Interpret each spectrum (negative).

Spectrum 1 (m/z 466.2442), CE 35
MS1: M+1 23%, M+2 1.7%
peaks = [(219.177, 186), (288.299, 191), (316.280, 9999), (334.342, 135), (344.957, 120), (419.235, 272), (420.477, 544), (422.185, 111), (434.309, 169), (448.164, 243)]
Tentative composition C24H36NO8-. A better scan would help confirm this. tR 3559 s.

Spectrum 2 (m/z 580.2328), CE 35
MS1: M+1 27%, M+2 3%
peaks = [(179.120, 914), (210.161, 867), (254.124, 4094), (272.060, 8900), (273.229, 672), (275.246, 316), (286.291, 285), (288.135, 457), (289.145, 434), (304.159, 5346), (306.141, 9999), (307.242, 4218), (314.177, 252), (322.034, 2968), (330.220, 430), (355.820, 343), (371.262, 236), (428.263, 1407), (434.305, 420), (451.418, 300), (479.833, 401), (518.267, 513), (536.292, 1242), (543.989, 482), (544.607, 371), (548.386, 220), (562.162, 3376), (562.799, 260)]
Ranked ion formulas (unconfirmed): C27H38N3O9S-, score 0.12. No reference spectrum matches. tR 3560 s.

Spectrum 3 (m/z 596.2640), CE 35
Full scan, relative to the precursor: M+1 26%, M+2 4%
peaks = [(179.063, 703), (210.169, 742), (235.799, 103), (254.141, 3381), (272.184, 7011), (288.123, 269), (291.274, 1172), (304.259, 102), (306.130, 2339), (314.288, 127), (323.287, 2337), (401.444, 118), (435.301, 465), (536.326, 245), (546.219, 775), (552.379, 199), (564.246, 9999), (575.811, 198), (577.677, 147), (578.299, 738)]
No formula scored well. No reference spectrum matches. tR 3563 s.

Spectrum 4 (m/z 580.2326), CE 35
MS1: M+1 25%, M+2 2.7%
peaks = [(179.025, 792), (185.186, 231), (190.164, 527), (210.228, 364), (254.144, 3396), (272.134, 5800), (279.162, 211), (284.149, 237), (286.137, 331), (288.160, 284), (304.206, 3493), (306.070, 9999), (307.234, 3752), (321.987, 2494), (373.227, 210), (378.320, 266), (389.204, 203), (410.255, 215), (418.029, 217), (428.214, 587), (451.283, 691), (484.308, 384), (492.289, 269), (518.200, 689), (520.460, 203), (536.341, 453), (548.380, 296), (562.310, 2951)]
Ranked ion formulas (unconfirmed): C27H38N3O9S-, score 0.09. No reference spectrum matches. tR 3563 s.

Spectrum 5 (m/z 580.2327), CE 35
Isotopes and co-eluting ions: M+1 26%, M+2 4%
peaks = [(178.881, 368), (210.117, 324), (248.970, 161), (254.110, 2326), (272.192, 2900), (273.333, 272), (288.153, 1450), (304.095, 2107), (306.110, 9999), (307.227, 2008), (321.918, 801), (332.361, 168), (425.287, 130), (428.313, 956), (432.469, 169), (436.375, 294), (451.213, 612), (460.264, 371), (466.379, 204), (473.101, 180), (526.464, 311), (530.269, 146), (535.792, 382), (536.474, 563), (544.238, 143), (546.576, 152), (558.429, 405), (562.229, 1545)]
Ranked ion formulas (unconfirmed): C28H39NO10P-, score 0.49. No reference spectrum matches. tR 3565 s.

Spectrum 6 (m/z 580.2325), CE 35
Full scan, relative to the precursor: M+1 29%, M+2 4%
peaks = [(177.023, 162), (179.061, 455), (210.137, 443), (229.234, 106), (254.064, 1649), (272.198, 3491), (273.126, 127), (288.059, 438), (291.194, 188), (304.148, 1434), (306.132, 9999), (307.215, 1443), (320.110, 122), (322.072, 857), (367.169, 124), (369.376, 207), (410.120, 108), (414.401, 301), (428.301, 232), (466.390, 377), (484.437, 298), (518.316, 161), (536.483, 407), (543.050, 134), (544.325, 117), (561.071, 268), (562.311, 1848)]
Ranked ion formulas (unconfirmed): C27H38N3O9S-, score 0.17. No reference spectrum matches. tR 3567 s.

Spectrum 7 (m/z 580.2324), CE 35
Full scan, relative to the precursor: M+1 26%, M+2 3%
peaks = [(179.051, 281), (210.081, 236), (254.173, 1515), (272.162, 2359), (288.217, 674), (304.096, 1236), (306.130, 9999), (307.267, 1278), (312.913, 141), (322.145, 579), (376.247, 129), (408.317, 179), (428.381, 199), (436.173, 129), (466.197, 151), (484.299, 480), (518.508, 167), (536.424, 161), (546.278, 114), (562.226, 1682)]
Ranked ion formulas (unconfirmed): C33H36F2NO4S-, score 0.21. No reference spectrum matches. tR 3569 s.

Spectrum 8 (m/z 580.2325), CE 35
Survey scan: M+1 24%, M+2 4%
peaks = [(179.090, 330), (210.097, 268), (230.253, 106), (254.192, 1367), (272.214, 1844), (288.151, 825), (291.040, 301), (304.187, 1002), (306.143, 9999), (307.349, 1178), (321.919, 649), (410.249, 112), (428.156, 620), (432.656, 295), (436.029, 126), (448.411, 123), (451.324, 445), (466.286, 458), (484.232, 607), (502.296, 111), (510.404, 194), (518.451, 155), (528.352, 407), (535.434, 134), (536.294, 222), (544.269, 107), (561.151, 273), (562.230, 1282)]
Ranked ion formulas (unconfirmed): C27H38N3O9S-, score 0.18. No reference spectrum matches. tR 3574 s.

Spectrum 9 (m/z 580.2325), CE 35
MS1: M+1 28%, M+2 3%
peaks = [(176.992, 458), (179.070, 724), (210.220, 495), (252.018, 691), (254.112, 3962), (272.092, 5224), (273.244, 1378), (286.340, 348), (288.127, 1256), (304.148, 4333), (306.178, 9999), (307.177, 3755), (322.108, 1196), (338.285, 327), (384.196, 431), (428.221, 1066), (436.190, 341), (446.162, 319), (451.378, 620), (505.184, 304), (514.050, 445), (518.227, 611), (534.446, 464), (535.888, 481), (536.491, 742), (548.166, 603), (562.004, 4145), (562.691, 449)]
Ranked ion formulas (unconfirmed): C27H38N3O9S-, score 0.16. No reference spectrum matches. tR 3585 s.

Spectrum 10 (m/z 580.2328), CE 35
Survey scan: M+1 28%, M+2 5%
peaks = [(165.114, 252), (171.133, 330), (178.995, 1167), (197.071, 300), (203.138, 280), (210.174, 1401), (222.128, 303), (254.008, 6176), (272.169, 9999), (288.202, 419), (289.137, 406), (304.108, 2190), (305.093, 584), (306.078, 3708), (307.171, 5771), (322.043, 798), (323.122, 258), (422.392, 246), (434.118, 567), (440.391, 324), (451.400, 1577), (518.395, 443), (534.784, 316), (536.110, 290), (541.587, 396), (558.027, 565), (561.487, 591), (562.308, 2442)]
Ranked ion formulas (unconfirmed): C27H38N3O9S-, score 0.24. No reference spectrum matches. tR 3597 s.

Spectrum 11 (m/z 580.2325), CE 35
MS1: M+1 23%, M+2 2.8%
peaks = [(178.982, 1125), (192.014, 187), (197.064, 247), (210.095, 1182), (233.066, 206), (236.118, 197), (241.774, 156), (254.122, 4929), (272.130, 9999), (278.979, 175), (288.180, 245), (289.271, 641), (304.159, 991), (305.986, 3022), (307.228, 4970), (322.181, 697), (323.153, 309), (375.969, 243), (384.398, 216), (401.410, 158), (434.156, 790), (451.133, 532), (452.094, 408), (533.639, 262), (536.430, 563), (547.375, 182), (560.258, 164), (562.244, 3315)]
Ranked ion formulas (unconfirmed): C33H36F2NO4S-, score 0.17. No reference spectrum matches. tR 3600 s.

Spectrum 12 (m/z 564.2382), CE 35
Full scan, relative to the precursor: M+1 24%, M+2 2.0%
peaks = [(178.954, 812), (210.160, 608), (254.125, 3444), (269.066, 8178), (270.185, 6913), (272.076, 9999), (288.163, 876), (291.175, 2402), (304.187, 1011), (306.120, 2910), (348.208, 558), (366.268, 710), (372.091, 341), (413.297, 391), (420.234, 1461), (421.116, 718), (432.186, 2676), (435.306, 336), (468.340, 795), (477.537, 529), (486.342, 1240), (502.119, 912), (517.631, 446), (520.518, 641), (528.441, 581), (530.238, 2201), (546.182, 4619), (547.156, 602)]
Ranked ion formulas (unconfirmed): C27H38N3O8S-, score 0.14. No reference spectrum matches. tR 3608 s.

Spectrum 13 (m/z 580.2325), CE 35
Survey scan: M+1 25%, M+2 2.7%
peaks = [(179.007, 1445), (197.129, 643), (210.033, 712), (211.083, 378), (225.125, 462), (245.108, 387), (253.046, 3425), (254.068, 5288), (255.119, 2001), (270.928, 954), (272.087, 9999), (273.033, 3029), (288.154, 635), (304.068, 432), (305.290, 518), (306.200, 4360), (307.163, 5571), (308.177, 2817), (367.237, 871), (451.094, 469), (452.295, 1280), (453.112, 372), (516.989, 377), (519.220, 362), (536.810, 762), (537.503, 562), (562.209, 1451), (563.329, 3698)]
Ranked ion formulas (unconfirmed): C27H38N3O9S-, score 0.08. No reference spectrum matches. tR 3611 s.

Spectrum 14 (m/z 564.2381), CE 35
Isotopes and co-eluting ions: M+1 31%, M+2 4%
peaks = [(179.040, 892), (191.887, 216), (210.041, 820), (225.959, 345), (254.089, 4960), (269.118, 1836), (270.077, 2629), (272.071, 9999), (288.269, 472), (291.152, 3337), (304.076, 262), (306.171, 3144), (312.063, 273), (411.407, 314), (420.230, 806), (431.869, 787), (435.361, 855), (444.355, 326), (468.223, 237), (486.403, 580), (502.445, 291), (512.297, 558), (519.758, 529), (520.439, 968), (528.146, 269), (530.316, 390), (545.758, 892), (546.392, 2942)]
Ranked ion formulas (unconfirmed): C27H38N3O8S-, score 0.18. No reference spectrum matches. tR 3613 s.

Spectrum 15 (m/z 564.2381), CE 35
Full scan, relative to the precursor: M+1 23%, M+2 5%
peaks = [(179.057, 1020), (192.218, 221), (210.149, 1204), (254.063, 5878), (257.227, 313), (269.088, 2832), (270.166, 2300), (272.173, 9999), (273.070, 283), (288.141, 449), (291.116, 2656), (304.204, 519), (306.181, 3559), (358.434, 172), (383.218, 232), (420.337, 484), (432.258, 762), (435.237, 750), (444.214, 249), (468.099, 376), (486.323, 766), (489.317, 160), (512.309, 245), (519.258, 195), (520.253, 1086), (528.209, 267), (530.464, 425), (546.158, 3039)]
Ranked ion formulas (unconfirmed): C27H38N3O8S-, score 0.21. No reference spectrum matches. tR 3615 s.

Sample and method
Listed for the study as a whole: Petroselinum crispum, blank sample
Mass spectrometer: LTQ-FT (Thermo Fisher Scientific)
Sample: cultivar: Paramount; treatment: cultivation shelf grown; tissue: root; organism: Petroselinum crispum
Dataset: LC-MS analysis of parsley
